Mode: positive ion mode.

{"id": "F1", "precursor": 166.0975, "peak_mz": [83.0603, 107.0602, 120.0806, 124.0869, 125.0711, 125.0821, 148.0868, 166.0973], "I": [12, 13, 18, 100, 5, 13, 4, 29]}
Likely formula C8H11N3O ([M+H]+, ion C8H12N3O+). (p = 0.87). Retention 9.9 min.
Peak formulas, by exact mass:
  83.0603 C4H7N2+
  107.0602 C6H7N2+
  124.0869 C6H10N3+
  125.0711 C6H9N2O+
  148.0868 C8H10N3+
  166.0973 C8H12N3O+ (precursor)
Ranked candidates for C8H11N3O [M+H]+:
  N-(2,5-dimethylpyrimidin-4-yl)acetamide, CC(=O)Nc1nc(C)ncc1C (in silico): 0.09
  CC(=O)Nc1cnc(C)nc1C (in silico): 0.04
  CC(=O)Nc1nc(C)cnc1C (in silico): 0.04
  none of these: 0.83

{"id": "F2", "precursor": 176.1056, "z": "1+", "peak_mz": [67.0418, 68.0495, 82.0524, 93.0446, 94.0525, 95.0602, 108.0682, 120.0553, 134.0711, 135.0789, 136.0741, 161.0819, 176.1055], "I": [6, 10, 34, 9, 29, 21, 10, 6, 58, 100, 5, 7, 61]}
Small ions: 134.0711 C7H8N3+, 120.0553 C6H6N3+, 68.0495 C4H6N+. Formula: undetermined. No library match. Retention 9.9 min.

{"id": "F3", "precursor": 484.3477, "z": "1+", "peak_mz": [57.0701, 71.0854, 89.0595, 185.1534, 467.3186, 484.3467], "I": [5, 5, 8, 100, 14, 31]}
[M+NH4]+ of C23H46O9, probably CCCCCCCCC(=O)OCCOCCOCCOCCOCCOCCOCCO. Likely class: Fatty Acyls. (p = 0.72). Retention 9.8 min.
Peak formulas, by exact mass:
  57.0701 C4H9+ (*CCCC)
  71.0854 C5H11+ (*CCCCC)
  89.0595 C4H9O2+ (*CCOCCO)
  185.1534 C11H21O2+ (*CCOC(=O)CCCCCCCC)
  484.3467 C23H50NO9+ (precursor)
Ranked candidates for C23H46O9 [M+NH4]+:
  CCCCCCCCC(=O)OCCOCCOCCOCCOCCOCCOCCO: 0.72
  none of these: 0.28

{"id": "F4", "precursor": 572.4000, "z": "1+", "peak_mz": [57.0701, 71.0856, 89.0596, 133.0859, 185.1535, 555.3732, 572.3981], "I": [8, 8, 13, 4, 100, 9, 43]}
[M+NH4]+ of C27H54O11, probably CCCCCCCCC(=O)OCCOCCOCCOCCOCCOCCOCCOCCOCCO. Likely class: Fatty Acyls. (p = 0.71). Retention 9.9 min.
Peak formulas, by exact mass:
  57.0701 C4H9+ (*CCCC)
  71.0856 C5H11+ (*CCCCC)
  89.0596 C4H9O2+ (*CCOCCO)
  133.0859 C6H13O3+ (*CCOCCOCCO)
  185.1535 C11H21O2+ (*CCOC(=O)CCCCCCCC)
  555.3732 C27H55O11+
  572.3981 C27H58NO11+ (precursor)
Ranked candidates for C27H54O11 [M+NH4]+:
  CCCCCCCCC(=O)OCCOCCOCCOCCOCCOCCOCCOCCOCCO: 0.71
  none of these: 0.29

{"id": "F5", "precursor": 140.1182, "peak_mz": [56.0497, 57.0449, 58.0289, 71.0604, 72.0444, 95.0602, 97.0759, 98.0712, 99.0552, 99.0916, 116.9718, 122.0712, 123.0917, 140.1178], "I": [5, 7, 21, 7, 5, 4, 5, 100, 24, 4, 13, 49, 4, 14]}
Ion formula C7H14N3+; adduct and structure open. Retention 9.9 min.

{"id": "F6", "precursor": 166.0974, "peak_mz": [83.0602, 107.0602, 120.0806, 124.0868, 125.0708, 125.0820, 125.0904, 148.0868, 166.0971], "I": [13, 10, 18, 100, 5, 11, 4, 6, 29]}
Likely formula C8H11N3O ([M+H]+, ion C8H12N3O+). (p = 0.88). Retention 10.0 min.
Peak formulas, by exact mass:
  83.0602 C4H7N2+
  107.0602 C6H7N2+
  124.0868 C6H10N3+
  125.0708 C6H9N2O+
  148.0868 C8H10N3+
  166.0971 C8H12N3O+ (precursor)
Ranked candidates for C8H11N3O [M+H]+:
  N-(2,5-dimethylpyrimidin-4-yl)acetamide, CC(=O)Nc1nc(C)ncc1C (in silico): 0.09
  CC(=O)Nc1cnc(C)nc1C (in silico): 0.04
  CC(=O)Nc1nc(C)cnc1C (in silico): 0.04
  none of these: 0.83

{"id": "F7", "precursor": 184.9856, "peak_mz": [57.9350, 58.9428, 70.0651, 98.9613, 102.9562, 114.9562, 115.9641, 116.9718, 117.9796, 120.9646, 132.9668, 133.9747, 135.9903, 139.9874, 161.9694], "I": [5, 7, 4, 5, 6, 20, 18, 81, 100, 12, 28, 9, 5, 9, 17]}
Likely inorganic or metal-containing ion. (p = 0.80). Retention 9.9 min.

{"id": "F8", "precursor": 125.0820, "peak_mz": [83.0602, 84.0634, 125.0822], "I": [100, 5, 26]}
Likely formula C5H8N4 ([M+H]+, ion C5H9N4+). (p = 0.81). Retention 10.0 min.
Peak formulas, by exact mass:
  83.0602 C4H7N2+
  125.0822 C5H9N4+ (precursor)
Ranked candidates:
  5-methylpyrimidine-2,4-diamine, Cc1cnc(N)nc1N as [M+H]+: 0.07
  6-methylpyrimidine-2,4-diamine, Cc1cc(N)nc(N)n1 as [M+H]+: 0.05
  1-methylpyrimidin-1-ium-2,4-diamine, C[n+]1ccc(N)nc1N as [M+H]+: 0.03
  none of these: 0.85

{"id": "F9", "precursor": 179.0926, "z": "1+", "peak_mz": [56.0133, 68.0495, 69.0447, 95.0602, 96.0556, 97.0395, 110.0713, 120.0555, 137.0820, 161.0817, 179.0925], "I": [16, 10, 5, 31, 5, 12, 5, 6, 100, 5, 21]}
Likely formula C8H10N4O ([M+H]+, ion C8H11N4O+). (p = 0.90). Retention 9.9 min.
Peak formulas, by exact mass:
  56.0133 C2H2NO+
  68.0495 C4H6N+
  69.0447 C3H5N2+
  95.0602 C5H7N2+
  96.0556 C4H6N3+
  97.0395 C4H5N2O+
  110.0713 C5H8N3+
  120.0555 C6H6N3+
  137.0820 C6H9N4+
  161.0817 C8H9N4+
  179.0925 C8H11N4O+ (precursor)
Ranked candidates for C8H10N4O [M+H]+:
  5-methyl-3-[(4-methylpyrazol-1-yl)methyl]-1,2,4-oxadiazole, Cc1cnn(Cc2noc(C)n2)c1: 0.11
  5-methyl-3-[(5-methylpyrazol-1-yl)methyl]-1,2,4-oxadiazole, Cc1nc(Cn2nccc2C)no1: 0.05
  5-methyl-3-[(3-methylpyrazol-1-yl)methyl]-1,2,4-oxadiazole, Cc1ccn(Cc2noc(C)n2)n1: 0.04
  none of these: 0.80

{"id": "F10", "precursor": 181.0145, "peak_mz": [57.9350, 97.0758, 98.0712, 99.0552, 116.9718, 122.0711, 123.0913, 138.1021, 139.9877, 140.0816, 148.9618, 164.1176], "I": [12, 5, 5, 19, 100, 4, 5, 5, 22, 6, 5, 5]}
Likely inorganic or metal-containing ion. (p = 0.80). Retention 9.9 min.

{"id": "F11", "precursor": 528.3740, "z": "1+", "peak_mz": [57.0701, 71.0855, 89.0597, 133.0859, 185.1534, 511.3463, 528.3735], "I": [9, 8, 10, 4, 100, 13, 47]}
[M+NH4]+ of C25H50O10; best candidate, uncertain: CCCCCCCCC(=O)OCCOCCOCCOCCOCCOCCOCCOCCO. (p = 0.66). Retention 9.8 min.
Peak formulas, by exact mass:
  57.0701 C4H9+
  71.0855 C5H11+
  89.0597 C4H9O2+
  133.0859 C6H13O3+
  185.1534 C11H21O2+
  511.3463 C25H51O10+
  528.3735 C25H54NO10+ (precursor)
Ranked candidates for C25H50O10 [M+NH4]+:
  CCCCCCCCC(=O)OCCOCCOCCOCCOCCOCCOCCOCCO: 0.66
  none of these: 0.34

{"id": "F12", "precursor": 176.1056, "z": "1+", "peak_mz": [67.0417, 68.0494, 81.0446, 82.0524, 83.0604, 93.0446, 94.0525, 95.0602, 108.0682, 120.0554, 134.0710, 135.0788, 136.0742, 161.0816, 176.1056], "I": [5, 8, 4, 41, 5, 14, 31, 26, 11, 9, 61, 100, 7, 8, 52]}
Small ions: 134.0710 C7H8N3+, 120.0554 C6H6N3+, 68.0494 C4H6N+. Formula: undetermined. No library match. Retention 9.8 min.

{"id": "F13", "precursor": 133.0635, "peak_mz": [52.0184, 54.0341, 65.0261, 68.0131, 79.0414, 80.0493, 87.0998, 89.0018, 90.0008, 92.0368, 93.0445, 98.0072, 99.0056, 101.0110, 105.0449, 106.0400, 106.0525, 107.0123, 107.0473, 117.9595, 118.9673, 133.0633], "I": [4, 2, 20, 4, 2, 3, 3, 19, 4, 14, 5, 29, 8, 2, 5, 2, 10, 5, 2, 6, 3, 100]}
Mass differences fit HCN to 106.0525. Small ions: 106.0400 C5H4N3+, 105.0449 C6H5N2+, 93.0445 C5H5N2+. Formula: undetermined. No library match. Retention 9.9 min.

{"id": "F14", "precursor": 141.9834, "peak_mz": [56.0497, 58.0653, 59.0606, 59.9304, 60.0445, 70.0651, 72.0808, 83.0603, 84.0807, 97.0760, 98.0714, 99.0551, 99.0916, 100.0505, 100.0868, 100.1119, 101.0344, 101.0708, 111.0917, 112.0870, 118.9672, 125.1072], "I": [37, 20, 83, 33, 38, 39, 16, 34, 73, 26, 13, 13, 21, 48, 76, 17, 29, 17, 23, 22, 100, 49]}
Formula: undetermined. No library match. Retention 9.9 min.

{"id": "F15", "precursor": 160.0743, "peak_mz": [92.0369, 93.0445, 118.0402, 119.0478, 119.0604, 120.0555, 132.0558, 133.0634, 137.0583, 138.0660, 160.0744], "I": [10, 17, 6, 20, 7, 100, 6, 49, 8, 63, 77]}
Mass differences fit HCN to 133.0634. Small ions: 132.0558 C7H6N3+, 120.0555 C6H6N3+, 119.0604 C7H7N2+, 118.0402 C6H4N3+, 93.0445 C5H5N2+. Formula: undetermined. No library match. Retention 9.9 min.

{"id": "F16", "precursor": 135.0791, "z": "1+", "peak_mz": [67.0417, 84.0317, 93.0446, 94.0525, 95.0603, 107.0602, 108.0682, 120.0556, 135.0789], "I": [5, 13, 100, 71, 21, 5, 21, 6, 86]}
Mass differences fit HCN to 108.0682. Small ions: 120.0556 C6H6N3+, 107.0602 C6H7N2+, 95.0603 C5H7N2+, 93.0446 C5H5N2+. Formula: undetermined. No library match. Retention 9.8 min.

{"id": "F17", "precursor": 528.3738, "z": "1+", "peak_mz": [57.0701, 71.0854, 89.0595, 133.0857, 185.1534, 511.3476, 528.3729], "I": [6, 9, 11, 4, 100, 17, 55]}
[M+NH4]+ of C25H50O10; best candidate, uncertain: CCCCCCCCC(=O)OCCOCCOCCOCCOCCOCCOCCOCCO. (p = 0.66). Retention 9.9 min.
Peak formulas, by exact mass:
  57.0701 C4H9+
  71.0854 C5H11+
  89.0595 C4H9O2+
  133.0857 C6H13O3+
  185.1534 C11H21O2+
  511.3476 C25H51O10+
  528.3729 C25H54NO10+ (precursor)
Ranked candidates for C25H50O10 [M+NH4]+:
  CCCCCCCCC(=O)OCCOCCOCCOCCOCCOCCOCCOCCO: 0.66
  none of these: 0.34

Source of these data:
Sample origin: Pseudomonas aeruginosa
Mass spectrometer: Q Exactive
Study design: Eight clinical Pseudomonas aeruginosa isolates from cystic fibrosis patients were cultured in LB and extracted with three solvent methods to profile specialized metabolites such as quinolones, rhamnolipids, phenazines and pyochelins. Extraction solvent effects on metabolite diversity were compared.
Health: cystic fibrosis clinical isolate
Strain: isolate VVP11
Extract: ethyl acetate then methanol
Material: culture
Medium: Lysogeny Broth (LB)
Project: P aeruginosa specialized metabolome
Accession: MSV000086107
